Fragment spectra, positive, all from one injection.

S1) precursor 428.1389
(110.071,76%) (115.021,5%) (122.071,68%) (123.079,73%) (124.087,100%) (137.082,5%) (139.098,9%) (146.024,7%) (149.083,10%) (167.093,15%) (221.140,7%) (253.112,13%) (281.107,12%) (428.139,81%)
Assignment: Tentative formulas, best first: C20H22N5O4S+ 0.54. If right, neutral C20H21N5O4S, [M+H]+. If C20H22N5O4S+: fragment formulas: 281.107 C12H17N4O2S+, 253.112 C11H17N4OS+, 167.093 C7H11N4O+, 149.083 C7H9N4+, 139.098 C6H11N4+, 137.082 C6H9N4+, 124.087 C6H10N3+, 122.071 C6H8N3+, 115.021 C5H7OS+, 110.071 C5H8N3+. tR 3.7 min.

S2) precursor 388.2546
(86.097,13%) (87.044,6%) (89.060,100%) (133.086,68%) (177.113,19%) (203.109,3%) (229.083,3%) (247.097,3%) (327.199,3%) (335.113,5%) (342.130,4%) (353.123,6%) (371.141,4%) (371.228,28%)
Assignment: [M+NH4]+ of C16H34O9, probably Octaethylene glycol, OCCOCCOCCOCCOCCOCCOCCOCCO. Likely class: Organooxygen compounds. tR 3.6 min.
Fragment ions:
- 87.044 C4H7O2+
- 89.060 C4H9O2+
- 133.086 C6H13O3+
- 177.113 C8H17O4+
- 371.228 C16H35O9+ (NH3 lost)
Candidates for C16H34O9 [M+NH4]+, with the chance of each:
- Octaethylene glycol, OCCOCCOCCOCCOCCOCCOCCOCCO: 0.88
- not listed: 0.12

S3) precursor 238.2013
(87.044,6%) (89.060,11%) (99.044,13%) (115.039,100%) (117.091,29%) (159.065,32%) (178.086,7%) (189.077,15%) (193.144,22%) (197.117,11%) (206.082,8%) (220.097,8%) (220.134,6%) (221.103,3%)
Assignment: Tentative composition C11H28NO4+. This scan alone may not settle the call. tR 3.3 min.

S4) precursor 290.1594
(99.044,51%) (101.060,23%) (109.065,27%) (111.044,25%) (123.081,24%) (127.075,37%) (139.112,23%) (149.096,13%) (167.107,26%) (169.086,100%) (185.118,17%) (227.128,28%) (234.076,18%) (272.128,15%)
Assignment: Tentative formulas, best first: C13H24NO6+ 0.81. If C13H24NO6+: main product ions: 227.128 C12H19O4+, 185.118 C10H17O3+, 169.086 C9H13O3+, 167.107 C10H15O2+, 149.096 C10H13O+, 139.112 C9H15O+, 127.075 C7H11O2+, 123.081 C8H11O+, 111.044 C6H7O2+, 109.065 C7H9O+, 101.060 C5H9O2+, 99.044 C5H7O2+. tR 3.6 min.

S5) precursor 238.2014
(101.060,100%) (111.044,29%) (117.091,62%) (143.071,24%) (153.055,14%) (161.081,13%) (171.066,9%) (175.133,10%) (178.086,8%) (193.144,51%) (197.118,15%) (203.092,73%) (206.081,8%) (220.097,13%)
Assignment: Ion C11H28NO4+, likely [M+NH4]+ of C11H24O4; structure open. tR 3.4 min.
Fragment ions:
- 101.060 C5H9O2+
- 117.091 C6H13O2+
- 175.133 C9H19O3+ (C2H9NO lost)
- 193.144 C9H21O4+ (C2H7N lost)

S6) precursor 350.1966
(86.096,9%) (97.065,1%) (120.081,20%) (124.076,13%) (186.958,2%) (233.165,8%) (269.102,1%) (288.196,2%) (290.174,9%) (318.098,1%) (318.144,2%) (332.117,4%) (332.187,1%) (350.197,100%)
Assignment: Tentative composition C19H28NO5+. This scan alone may not settle the call. tR 3.8 min.
Fragment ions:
- 86.096 C5H12N+
- 97.065 C6H9O+
- 120.081 C8H10N+
- 124.076 C7H10NO+
- 288.196 C18H26NO2+ (CH2O3 lost)
- 290.174 C17H24NO3+ (C2H4O2 lost)
- 332.187 C19H26NO4+ (H2O lost)
- 350.197 C19H28NO5+ precursor

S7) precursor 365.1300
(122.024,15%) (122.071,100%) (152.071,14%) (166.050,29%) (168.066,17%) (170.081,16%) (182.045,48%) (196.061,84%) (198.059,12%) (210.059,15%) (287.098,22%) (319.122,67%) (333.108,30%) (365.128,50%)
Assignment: Low-mass fragments fit 170.081 C8H12NO3+, 168.066 C8H10NO3+, 152.071 C8H10NO2+, 122.071 C6H8N3+. tR 3.6 min.

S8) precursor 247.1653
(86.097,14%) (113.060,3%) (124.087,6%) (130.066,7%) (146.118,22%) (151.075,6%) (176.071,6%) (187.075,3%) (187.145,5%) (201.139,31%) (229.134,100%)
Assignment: Composition C11H23N2O4+; not identified further. This scan alone may not settle the call. tR 3.6 min.

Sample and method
Sample origin: Pseudo-nitzschia galaxiae
Instrument: Q-Exactive
Preparation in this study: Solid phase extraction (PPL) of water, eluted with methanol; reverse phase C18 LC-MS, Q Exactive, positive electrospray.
Extract: unfiltered
Material: culture dissolved organic matter
Dataset: Pseudonitzschia Metabolomes
MassIVE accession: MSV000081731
